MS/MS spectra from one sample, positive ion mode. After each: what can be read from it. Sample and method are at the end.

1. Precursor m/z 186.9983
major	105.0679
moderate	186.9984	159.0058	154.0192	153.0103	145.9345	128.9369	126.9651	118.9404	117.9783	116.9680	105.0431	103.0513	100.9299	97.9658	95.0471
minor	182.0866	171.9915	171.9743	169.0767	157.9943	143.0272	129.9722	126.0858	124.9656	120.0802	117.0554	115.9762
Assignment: Losses from the precursor: H2S to 153.0103. Ion formula probably C6H7N2OS2+. This spectrum alone may not be enough to confirm it. Some main peaks are unassigned, so the spectrum may be mixed. RT 6.6 min.

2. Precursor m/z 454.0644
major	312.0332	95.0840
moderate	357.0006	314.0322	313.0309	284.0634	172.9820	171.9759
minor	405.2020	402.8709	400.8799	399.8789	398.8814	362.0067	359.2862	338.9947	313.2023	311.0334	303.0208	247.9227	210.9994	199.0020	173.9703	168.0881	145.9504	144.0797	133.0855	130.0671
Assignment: Fragments with one fitting formula: 144.0797 C10H10N+, 95.0840 C7H11+. RT 7.6 min.

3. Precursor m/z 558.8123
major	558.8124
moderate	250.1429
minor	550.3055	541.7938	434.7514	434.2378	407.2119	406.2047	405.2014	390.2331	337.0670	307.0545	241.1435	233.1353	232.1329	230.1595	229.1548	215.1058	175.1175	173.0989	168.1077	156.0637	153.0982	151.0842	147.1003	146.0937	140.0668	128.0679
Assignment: Fragments with one fitting formula: 147.1003 C7H15O3+. RT 7.7 min.

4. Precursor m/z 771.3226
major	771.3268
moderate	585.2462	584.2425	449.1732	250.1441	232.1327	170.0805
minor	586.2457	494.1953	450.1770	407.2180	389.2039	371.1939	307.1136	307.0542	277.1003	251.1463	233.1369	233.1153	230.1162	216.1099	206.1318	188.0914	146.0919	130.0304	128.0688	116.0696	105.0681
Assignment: Fragments with one fitting formula: 170.0805 C8H12NO3+, 116.0696 C5H10NO2+, 105.0681 C8H9+. RT 7.7 min.

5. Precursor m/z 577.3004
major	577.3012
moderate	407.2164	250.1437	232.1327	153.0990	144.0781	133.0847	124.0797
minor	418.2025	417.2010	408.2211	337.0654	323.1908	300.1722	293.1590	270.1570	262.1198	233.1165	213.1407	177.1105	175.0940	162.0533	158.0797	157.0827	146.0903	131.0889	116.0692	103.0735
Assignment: Fragments with one fitting formula: 158.0797 C7H12NO3+, 146.0903 C5H12N3O2+, 133.0847 C6H13O3+, 116.0692 C5H10NO2+. Possible markers: 133.0847 (polyethylene glycol unit). RT 7.8 min.

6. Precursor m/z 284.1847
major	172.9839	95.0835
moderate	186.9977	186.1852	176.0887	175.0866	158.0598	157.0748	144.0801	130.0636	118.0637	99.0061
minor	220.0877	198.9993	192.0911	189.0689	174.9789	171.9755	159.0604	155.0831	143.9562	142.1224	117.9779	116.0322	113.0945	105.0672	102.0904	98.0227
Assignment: Ion formula probably C15H26NO4+. Some main peaks are unassigned, so the spectrum may be mixed. RT 7.8 min.

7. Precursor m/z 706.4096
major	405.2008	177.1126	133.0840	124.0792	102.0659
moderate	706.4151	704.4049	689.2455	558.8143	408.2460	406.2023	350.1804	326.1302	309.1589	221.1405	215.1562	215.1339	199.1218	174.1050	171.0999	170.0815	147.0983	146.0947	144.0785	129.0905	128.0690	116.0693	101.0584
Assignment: Fragments with one fitting formula: 146.0947 C10H12N+, 144.0785 C10H10N+, 129.0905 C7H13O2+, 116.0693 C5H10NO2+. RT 7.9 min.

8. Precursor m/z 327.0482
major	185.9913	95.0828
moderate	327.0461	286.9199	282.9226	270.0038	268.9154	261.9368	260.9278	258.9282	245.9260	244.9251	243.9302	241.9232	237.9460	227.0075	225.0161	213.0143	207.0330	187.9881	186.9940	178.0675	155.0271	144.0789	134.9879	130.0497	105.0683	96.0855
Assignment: Fragments with one fitting formula: 105.0683 C8H9+. RT 8.3 min.

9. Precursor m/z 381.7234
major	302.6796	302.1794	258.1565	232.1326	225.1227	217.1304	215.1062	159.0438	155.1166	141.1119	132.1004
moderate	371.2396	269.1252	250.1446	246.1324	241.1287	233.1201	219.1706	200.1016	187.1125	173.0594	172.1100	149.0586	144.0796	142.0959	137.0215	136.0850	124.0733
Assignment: Fragments with one fitting formula: 155.1166 C8H15N2O+, 144.0796 C10H10N+, 142.0959 C6H12N3O+, 141.1119 C6H13N4+, 136.0850 C7H10N3+. RT 8.6 min.

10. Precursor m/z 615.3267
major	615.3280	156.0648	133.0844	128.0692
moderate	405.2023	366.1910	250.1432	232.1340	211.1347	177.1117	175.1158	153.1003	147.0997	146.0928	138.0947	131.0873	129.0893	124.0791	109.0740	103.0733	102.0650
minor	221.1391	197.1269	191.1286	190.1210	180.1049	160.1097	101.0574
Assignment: Fragments with one fitting formula: 160.1097 C11H14N+, 156.0648 C7H10NO3+, 102.0650 C3H8N3O+. RT 9.0 min.

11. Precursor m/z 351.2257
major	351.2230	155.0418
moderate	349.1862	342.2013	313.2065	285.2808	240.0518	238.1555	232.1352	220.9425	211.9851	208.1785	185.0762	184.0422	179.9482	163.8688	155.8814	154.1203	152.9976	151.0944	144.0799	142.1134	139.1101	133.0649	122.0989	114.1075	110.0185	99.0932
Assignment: Ion formula probably C17H32N2NaO4+. This ion alone may not settle the call. RT 9.1 min.

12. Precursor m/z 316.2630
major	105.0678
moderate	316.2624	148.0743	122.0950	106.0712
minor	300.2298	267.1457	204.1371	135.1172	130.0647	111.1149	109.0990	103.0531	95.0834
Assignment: Composition C21H34NO+; not identified further. This ion alone may not settle the call. Some main peaks are unassigned, so the spectrum may be mixed. RT 9.9 min.

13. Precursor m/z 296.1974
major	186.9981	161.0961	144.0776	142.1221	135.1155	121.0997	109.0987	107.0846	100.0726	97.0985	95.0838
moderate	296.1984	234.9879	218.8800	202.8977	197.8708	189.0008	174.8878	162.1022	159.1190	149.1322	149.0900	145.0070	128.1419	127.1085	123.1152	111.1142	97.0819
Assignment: Composition C18H27NNaO+; not identified further. This ion alone may not settle the call. RT 10.3 min.

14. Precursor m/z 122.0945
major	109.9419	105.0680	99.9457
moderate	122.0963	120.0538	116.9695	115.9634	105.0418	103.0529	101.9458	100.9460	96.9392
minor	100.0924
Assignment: Losses from the precursor: NH3 to 105.0680. Fragments with one fitting formula: 105.0680 C8H9+. RT 10.5 min.

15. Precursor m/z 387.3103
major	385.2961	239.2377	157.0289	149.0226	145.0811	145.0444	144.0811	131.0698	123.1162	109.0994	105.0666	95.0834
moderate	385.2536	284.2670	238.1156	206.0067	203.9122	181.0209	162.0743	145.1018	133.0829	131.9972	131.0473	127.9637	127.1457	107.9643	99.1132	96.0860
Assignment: Fragments with one fitting formula: 131.0698 C6H11O3+, 123.1162 C9H15+, 109.0994 C8H13+. RT 12.1 min.

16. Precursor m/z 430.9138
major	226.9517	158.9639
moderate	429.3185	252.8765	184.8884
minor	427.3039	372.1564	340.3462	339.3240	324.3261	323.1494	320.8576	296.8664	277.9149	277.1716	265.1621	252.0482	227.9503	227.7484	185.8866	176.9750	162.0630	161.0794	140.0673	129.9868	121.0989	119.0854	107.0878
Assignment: Reads as inorganic or metal-containing ion. (p = 0.80). RT 14.0 min.

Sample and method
Sample origin: Xenorhabdus
MS platform: impact
Study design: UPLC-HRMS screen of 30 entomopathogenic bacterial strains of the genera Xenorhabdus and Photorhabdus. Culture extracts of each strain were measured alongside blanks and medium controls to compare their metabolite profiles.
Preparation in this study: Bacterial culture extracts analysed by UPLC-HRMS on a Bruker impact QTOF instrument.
Title: Xenorhabdus Photorhabdus GoetheUni
